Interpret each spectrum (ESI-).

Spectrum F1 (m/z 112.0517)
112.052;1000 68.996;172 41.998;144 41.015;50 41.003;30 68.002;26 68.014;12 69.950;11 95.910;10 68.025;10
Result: Ion C4H6N3O-, likely [M-H]- of C4H7N3O; structure open. It comes off at 9.0 min. Collision energy 30.
Possible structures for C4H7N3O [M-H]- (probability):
11% Creatinine, CN1CC(=O)NC1=N
89% none of these
Peaks:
41.003 C2HO- (loss of C2H5N3)
41.998 CNO- (loss of C3H6N2)
68.002 C2N2O-•
68.014 C3H2NO- (loss of CH4N2)
112.052 C4H6N3O- (precursor)

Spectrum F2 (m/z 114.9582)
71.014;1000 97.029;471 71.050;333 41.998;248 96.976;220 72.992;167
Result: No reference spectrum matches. No formula scored well. It comes off at 9.0 min. Collision energy 30.

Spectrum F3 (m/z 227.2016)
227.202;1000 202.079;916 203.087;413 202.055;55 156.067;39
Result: The ion is C14H27O2-. Much of the strong signal is not assigned to this ion. It comes off at 9.0 min. Collision energy 30.

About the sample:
Acquired on: Thermo Orbitrap Exploris 120
Run type: pooled QC
Sample metadata: material: Tumor cells; chromatography: HILIC; ACQUITY UPLC BEH Amide (150 x 2.1 mm, 1.7 μm)
Title: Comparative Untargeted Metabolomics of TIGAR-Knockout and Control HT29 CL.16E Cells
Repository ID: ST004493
